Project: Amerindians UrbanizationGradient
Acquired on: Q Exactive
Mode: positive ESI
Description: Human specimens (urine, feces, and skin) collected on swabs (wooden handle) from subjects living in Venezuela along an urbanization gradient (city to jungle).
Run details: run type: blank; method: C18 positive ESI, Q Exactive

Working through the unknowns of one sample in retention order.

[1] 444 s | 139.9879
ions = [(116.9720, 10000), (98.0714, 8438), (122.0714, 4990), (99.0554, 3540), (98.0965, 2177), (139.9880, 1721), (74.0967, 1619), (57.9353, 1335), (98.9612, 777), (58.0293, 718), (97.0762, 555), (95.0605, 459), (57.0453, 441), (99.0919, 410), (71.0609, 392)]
Reads as inorganic or metal-containing ion. A better scan would help confirm this. Estimated probability 0.78.

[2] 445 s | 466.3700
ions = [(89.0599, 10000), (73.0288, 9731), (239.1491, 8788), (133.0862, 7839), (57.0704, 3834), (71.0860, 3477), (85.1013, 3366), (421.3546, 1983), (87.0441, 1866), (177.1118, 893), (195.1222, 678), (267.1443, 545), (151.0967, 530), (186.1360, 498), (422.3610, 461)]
By mass alone: 133.0862 C6H13O3+, 89.0599 C4H9O2+, 87.0441 C4H7O2+, 85.1013 C6H13+, 73.0288 C3H5O2+, 71.0860 C5H11+, 57.0704 C4H9+. Possible markers: 133.0862 (polyethylene glycol unit), 89.0599 (polyethylene glycol unit).

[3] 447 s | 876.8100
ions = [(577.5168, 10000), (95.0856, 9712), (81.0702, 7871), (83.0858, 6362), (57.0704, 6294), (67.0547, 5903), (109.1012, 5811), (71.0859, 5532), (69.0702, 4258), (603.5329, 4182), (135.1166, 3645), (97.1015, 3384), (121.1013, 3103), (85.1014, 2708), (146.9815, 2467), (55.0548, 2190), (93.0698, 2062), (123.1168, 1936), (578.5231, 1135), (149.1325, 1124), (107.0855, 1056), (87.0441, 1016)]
By mass alone: 149.1325 C11H17+, 135.1166 C10H15+, 123.1168 C9H15+, 121.1013 C9H13+, 109.1012 C8H13+, 107.0855 C8H11+, 97.1015 C7H13+, 95.0856 C7H11+, 93.0698 C7H9+, 87.0441 C4H7O2+, 85.1014 C6H13+, 83.0858 C6H11+, 81.0702 C6H9+, 71.0859 C5H11+, 69.0702 C5H9+, 67.0547 C5H7+, 57.0704 C4H9+, 55.0548 C4H7+.

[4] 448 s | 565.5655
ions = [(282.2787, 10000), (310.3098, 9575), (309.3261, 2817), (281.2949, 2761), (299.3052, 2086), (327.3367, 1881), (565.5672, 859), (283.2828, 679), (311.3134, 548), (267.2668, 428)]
[M+H]+ of C36H72N2O2; probably N-[2-(hexadecanoylamino)ethyl]octadecanamide, CCCCCCCCCCCCCCCCCC(=O)NCCNC(=O)CCCCCCCCCCCCCCC or a near isomer. Class: Fatty Acyls. Estimated probability 0.73.
Annotated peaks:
- 565.5672 C36H73N2O2+ precursor
- 327.3367 C20H43N2O+
- 310.3098 C20H40NO+
- 309.3261 C20H41N2+
- 299.3052 C18H39N2O+
- 282.2787 C18H36NO+
- 281.2949 C18H37N2+
Structure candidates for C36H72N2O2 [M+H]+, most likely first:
- N-[2-(hexadecanoylamino)ethyl]octadecanamide, CCCCCCCCCCCCCCCCCC(=O)NCCNC(=O)CCCCCCCCCCCCCCC: 73%
- other: 27%

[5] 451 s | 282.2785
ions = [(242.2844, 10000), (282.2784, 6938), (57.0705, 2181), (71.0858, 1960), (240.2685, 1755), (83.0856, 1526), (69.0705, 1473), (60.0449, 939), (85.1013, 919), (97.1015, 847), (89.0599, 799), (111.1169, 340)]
Best ion formula, uncertain: C18H36NO+. May be an in-source fragment. Estimated probability 0.61.
Annotated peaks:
- 282.2784 C18H36NO+ precursor
- 240.2685 C16H34N+ (C2H2O lost)
- 97.1015 C7H13+
- 85.1013 C6H13+
- 83.0856 C6H11+
- 71.0858 C5H11+
- 69.0705 C5H9+
- 60.0449 C2H6NO+
- 57.0705 C4H9+

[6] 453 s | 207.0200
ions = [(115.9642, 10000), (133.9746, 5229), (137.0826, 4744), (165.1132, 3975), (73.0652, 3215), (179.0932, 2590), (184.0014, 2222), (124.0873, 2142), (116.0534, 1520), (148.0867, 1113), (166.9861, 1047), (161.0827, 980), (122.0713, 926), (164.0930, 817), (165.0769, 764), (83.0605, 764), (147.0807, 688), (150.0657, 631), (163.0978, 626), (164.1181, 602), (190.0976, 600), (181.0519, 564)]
Reads as inorganic or metal-containing ion. A better scan would help confirm this. Estimated probability 0.78.

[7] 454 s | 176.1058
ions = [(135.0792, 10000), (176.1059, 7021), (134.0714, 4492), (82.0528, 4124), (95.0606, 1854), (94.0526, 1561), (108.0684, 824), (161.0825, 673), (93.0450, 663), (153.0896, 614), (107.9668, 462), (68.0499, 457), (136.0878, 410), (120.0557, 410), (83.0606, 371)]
By mass alone: 161.0825 C8H9N4+, 134.0714 C7H8N3+.

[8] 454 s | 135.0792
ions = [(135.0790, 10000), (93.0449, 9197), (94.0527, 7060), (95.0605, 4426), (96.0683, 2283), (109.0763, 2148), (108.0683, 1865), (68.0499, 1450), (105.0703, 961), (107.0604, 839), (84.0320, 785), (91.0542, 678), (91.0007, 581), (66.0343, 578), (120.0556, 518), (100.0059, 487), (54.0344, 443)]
Losses from the precursor: HCN to 108.0683. By mass alone: 120.0556 C6H6N3+, 107.0604 C6H7N2+, 105.0703 C8H9+, 95.0605 C5H7N2+, 93.0449 C5H5N2+, 91.0542 C7H7+, 68.0499 C4H6N+, 66.0343 C4H4N+.

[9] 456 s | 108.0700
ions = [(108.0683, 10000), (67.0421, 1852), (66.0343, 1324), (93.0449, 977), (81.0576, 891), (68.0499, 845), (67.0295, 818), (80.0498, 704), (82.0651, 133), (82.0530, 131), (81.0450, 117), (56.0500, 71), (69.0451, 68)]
By mass alone: 93.0449 C5H5N2+, 81.0450 C4H5N2+, 80.0498 C5H6N+, 68.0499 C4H6N+, 67.0295 C3H3N2+, 66.0343 C4H4N+.

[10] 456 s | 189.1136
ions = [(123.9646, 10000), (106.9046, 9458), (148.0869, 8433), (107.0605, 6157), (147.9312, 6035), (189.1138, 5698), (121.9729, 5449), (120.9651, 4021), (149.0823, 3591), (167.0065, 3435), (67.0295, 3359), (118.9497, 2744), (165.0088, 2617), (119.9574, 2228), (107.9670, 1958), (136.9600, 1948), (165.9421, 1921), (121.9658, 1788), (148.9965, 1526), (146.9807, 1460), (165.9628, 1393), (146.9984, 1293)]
Best ion formula, uncertain: C10H13N4+. The call may need more than this one scan. Some main peaks are unassigned, so the spectrum may be mixed.

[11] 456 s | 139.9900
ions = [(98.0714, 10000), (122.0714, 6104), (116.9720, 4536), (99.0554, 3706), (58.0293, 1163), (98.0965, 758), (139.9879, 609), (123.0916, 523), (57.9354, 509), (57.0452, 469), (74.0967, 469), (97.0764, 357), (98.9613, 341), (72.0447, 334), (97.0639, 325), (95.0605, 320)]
Reads as inorganic or metal-containing ion. A better scan would help confirm this. Estimated probability 0.76.

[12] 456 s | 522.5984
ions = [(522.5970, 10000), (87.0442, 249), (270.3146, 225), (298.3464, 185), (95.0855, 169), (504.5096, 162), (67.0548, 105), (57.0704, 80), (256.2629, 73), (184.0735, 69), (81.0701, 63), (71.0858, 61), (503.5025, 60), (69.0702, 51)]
Best ion formula, uncertain: C36H76N+.

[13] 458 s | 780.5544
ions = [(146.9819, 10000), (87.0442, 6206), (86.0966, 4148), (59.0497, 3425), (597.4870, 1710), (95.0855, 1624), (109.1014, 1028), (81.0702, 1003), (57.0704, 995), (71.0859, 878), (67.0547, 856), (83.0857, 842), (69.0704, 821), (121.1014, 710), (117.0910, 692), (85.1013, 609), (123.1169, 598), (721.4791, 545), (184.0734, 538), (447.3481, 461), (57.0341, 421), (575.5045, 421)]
C42H80NNaO8P+; most likely C42H80NO8P as [M+Na]+. No structure assigned. Class: Glycerophospholipids. A better scan would help confirm this. Estimated probability 0.77.
Annotated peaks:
- 721.4791 C39H71NaO8P+ (C3H9N lost)
- 575.5045 C37H67O4+
- 447.3481 C28H47O4+
- 146.9819 C2H5NaO4P+
- 123.1169 C9H15+
- 121.1014 C9H13+
- 117.0910 C6H13O2+
- 109.1014 C8H13+
- 95.0855 C7H11+
- 87.0442 C4H7O2+
- 86.0966 C5H12N+
- 85.1013 C6H13+
- 83.0857 C6H11+
- 81.0702 C6H9+
- 71.0859 C5H11+
- 69.0704 C5H9+
- 67.0547 C5H7+
- 59.0497 C3H7O+
- 57.0704 C4H9+
- 57.0341 C3H5O+

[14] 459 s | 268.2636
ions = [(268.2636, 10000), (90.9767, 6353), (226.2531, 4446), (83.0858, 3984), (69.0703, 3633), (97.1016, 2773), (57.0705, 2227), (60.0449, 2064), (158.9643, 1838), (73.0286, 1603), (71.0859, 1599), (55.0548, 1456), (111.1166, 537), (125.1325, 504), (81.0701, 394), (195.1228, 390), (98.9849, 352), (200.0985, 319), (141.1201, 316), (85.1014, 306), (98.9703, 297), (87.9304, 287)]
Best ion formula, uncertain: C17H34NO+. Estimated probability 0.88.
Annotated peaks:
- 268.2636 C17H34NO+ precursor
- 226.2531 C15H32N+ (C2H2O lost)
- 125.1325 C9H17+
- 111.1166 C8H15+
- 97.1016 C7H13+
- 85.1014 C6H13+
- 83.0858 C6H11+
- 81.0701 C6H9+
- 71.0859 C5H11+
- 69.0703 C5H9+
- 60.0449 C2H6NO+
- 57.0705 C4H9+
- 55.0548 C4H7+

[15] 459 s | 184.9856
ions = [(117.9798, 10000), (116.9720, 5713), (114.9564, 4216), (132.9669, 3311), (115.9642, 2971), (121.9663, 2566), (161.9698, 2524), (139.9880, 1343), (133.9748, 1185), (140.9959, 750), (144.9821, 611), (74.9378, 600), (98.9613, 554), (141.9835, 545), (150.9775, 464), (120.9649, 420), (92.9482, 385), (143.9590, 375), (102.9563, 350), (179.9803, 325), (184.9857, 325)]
Reads as inorganic or metal-containing ion. Estimated probability 0.80.

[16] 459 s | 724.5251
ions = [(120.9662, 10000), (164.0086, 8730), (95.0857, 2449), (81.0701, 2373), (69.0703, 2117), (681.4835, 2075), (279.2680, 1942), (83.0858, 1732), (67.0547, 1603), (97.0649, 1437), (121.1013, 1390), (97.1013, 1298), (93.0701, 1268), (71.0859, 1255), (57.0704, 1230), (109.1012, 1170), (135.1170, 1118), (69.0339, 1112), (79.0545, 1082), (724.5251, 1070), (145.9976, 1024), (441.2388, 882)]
Ion formula C39H76NNaO7P+; adduct and structure open. Estimated probability 0.93.
Annotated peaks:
- 724.5251 C39H76NNaO7P+ precursor
- 681.4835 C37H71NaO7P+ (C2H5N lost)
- 441.2388 C21H39NaO6P+
- 279.2680 C19H35O+
- 164.0086 C2H8NNaO4P+
- 145.9976 C2H6NNaO3P+
- 135.1170 C10H15+
- 121.1013 C9H13+
- 109.1012 C8H13+
- 97.1013 C7H13+
- 97.0649 C6H9O+
- 95.0857 C7H11+
- 93.0701 C7H9+
- 83.0858 C6H11+
- 81.0701 C6H9+
- 79.0545 C6H7+
- 71.0859 C5H11+
- 69.0703 C5H9+
- 69.0339 C4H5O+
- 67.0547 C5H7+
- 57.0704 C4H9+

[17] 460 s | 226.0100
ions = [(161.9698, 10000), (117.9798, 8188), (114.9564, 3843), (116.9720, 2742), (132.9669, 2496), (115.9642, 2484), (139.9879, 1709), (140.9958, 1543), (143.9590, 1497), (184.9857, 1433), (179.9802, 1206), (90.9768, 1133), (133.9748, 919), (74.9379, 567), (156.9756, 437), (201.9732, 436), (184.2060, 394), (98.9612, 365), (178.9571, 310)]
Reads as inorganic or metal-containing ion. Estimated probability 0.80.

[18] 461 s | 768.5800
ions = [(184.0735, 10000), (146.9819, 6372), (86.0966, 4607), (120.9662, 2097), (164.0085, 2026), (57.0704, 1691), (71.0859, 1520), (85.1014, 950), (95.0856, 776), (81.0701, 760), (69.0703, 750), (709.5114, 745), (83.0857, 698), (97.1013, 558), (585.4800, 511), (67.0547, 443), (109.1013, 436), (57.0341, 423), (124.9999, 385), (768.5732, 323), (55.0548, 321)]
By mass alone: 97.1013 C7H13+, 95.0856 C7H11+, 86.0966 C5H12N+, 85.1014 C6H13+, 83.0857 C6H11+, 81.0701 C6H9+, 71.0859 C5H11+, 69.0703 C5H9+, 57.0704 C4H9+.

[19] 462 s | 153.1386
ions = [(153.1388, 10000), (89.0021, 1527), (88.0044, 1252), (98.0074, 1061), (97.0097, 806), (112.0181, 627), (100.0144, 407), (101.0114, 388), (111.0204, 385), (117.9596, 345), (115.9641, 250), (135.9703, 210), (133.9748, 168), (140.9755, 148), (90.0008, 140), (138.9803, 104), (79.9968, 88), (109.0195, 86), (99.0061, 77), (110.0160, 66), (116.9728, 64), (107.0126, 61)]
Ion formula C9H17N2+; adduct and structure open. A better scan would help confirm this.

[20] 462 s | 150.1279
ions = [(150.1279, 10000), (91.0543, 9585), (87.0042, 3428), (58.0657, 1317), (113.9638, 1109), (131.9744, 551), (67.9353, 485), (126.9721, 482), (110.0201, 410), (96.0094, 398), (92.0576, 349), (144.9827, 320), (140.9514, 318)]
[M]+ of C10H16N; best candidate, uncertain: Benzyltrimethylammonium, C[N+](C)(C)Cc1ccccc1. Class: Benzene and substituted derivatives. Estimated probability 0.70.
Annotated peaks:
- 150.1279 C10H16N+ precursor
- 91.0543 C7H7+ (C3H9N lost)
- 58.0657 C3H8N+ (C7H8 lost)
Structure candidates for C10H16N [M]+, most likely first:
- Benzyltrimethylammonium, C[N+](C)(C)Cc1ccccc1: 70%
- other: 30%

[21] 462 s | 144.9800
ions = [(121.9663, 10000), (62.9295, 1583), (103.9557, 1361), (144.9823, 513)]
Reads as inorganic or metal-containing ion. A better scan would help confirm this. Estimated probability 0.78.

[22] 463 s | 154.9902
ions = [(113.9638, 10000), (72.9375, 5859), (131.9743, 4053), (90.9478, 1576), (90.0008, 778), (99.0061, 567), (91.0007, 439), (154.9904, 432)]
Reads as inorganic or metal-containing ion. Estimated probability 0.80.
